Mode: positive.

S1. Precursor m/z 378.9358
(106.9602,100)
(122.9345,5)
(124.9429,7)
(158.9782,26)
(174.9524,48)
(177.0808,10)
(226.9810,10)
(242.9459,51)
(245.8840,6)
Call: Reads as inorganic or metal-containing ion. RT = 1.2 min

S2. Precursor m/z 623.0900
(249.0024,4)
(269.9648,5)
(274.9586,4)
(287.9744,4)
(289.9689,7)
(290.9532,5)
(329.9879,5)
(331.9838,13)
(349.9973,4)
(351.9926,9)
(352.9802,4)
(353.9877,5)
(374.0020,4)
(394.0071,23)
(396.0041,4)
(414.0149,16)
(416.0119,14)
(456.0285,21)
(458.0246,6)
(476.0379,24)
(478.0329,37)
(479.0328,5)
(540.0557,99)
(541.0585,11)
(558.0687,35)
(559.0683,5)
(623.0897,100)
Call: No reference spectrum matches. Formula candidates: C18H29N2O18P2+ (100% of fragment height). RT = 2.5 min

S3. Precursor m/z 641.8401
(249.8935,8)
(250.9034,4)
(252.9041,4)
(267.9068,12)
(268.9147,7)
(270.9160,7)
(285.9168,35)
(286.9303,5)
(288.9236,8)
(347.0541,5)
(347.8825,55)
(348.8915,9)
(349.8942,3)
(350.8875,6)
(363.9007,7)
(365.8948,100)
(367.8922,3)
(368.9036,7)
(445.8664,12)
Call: Reads as inorganic or metal-containing ion. RT = 4.2 min

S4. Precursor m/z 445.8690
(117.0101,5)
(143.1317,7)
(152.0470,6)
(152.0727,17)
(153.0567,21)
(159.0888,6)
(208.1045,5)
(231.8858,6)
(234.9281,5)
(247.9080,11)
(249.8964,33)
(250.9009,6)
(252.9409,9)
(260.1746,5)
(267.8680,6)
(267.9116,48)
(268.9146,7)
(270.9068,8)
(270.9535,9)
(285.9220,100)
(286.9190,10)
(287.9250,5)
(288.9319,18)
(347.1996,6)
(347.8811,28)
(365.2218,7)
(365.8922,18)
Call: Reads as inorganic or metal-containing ion. This scan alone may not settle the call. RT = 4.2 min

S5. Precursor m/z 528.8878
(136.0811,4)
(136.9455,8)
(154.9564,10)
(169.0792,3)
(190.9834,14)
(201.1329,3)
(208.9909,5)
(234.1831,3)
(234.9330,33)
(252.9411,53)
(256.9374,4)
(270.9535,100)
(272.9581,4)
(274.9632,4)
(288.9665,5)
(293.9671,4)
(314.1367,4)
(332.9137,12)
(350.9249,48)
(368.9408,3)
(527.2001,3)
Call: Reads as inorganic or metal-containing ion. RT = 4.7 min

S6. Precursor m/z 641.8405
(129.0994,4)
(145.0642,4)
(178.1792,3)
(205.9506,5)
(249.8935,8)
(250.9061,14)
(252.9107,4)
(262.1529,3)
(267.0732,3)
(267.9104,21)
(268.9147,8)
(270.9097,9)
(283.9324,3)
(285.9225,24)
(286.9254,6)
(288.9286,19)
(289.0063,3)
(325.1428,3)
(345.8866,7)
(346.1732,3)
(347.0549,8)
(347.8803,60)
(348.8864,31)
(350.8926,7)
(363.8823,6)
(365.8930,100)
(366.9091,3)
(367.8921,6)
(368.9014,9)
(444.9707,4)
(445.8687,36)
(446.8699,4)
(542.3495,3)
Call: Reads as inorganic or metal-containing ion. RT = 4.8 min

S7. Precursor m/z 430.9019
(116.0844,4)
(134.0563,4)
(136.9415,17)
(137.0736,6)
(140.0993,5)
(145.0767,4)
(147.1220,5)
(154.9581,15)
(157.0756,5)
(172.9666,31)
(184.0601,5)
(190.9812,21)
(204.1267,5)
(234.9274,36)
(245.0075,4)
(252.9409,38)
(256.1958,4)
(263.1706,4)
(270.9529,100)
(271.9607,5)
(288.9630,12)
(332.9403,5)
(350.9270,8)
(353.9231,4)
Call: Reads as inorganic or metal-containing ion. RT = 4.9 min

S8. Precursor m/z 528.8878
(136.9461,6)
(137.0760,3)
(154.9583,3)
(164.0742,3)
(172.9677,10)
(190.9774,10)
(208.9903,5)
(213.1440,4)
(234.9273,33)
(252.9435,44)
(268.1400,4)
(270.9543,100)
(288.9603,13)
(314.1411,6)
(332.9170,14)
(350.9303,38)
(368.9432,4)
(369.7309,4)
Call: Reads as inorganic or metal-containing ion. RT = 4.9 min

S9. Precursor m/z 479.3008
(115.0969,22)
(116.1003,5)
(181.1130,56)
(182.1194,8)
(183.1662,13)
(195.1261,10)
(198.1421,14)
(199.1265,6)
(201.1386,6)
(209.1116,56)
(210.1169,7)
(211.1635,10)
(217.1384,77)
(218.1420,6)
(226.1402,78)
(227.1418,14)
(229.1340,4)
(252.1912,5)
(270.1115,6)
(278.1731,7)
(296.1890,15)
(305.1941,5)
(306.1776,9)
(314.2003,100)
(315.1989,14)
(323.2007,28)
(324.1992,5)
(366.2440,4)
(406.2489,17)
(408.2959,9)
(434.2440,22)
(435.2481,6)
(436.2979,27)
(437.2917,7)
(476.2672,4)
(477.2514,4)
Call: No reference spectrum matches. No confident formula. Mass differences fit HNCO to 436.2979, C2H7N to 434.2440. RT = 9.0 min

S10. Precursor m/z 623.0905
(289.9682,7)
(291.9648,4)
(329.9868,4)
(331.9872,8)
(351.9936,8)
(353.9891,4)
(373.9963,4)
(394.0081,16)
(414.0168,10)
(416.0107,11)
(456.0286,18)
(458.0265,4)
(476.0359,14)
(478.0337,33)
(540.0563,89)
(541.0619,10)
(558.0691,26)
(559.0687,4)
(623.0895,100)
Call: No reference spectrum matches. Formula candidates: C26H23O18+ (97% of fragment height). RT = 9.1 min

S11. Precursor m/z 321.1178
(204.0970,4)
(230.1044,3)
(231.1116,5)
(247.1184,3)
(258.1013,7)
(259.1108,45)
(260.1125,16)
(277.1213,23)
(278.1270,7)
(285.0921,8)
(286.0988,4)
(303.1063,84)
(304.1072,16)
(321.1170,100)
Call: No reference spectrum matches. Formula candidates: C14H17N4O5+ (70% of fragment height). Mass differences fit H2O to 303.1063. RT = 9.7 min

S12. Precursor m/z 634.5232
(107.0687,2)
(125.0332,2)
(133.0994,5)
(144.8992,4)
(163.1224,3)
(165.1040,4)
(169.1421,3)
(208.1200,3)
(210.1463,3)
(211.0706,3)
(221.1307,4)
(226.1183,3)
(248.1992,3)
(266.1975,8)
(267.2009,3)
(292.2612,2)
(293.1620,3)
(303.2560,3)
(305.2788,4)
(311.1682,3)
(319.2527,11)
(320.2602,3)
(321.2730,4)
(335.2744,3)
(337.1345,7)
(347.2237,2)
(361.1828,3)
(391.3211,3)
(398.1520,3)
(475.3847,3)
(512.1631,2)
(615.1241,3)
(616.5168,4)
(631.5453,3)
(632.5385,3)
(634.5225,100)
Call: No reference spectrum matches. No confident formula. Mass differences fit H2O to 616.5168. Small ions: 107.0687 C4H11O3+. RT = 11.5 min

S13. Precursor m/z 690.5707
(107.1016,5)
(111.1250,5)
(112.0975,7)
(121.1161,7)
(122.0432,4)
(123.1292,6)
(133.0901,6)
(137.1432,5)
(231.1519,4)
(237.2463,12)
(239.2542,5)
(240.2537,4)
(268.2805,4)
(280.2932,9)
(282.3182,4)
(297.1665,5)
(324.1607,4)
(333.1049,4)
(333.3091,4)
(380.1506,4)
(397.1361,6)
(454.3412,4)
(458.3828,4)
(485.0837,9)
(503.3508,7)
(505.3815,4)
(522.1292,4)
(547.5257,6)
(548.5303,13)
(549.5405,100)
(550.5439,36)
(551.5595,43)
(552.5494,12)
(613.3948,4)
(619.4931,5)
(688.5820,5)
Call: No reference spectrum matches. Formula candidates: C42H76NO6+ (59% of fragment height). RT = 11.7 min

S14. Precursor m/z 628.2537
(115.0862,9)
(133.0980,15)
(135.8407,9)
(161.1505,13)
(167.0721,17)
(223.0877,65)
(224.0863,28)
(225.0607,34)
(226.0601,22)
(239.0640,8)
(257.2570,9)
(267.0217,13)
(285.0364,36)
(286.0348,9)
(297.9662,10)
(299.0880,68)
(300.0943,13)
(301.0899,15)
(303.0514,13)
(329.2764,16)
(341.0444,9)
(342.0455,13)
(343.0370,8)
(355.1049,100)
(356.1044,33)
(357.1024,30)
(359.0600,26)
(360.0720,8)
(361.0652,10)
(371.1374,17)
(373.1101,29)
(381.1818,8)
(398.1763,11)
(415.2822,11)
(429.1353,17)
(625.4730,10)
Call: Reads as siloxane background ion. This scan alone may not settle the call. RT = 12.3 min

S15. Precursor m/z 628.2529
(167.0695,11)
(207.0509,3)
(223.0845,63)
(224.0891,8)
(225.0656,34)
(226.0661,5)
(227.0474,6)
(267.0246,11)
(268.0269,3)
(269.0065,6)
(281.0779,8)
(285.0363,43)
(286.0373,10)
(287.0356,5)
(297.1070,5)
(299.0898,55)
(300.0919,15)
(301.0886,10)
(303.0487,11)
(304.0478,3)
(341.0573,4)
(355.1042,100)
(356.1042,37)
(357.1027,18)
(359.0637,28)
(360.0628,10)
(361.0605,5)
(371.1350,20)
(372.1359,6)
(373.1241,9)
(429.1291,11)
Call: Reads as siloxane background ion. This scan alone may not settle the call. RT = 12.4 min

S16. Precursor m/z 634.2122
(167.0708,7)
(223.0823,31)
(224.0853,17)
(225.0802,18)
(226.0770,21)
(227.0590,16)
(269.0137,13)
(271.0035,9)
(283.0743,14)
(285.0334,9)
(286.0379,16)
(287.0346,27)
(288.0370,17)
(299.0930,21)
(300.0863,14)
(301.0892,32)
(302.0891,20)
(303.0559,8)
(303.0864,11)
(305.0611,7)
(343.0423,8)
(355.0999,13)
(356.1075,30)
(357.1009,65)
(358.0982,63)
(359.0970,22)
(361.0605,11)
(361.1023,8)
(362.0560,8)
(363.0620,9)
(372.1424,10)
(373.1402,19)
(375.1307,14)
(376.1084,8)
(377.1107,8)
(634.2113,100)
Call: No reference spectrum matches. Formula candidates: C30H36NO14+ (100% of fragment height). RT = 12.4 min

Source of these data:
Study organism: Colostethus panamansis
Acquired on: maXis
Medium: R2A broth
Extract: ethyl acetate
Setting: ventral skin
Data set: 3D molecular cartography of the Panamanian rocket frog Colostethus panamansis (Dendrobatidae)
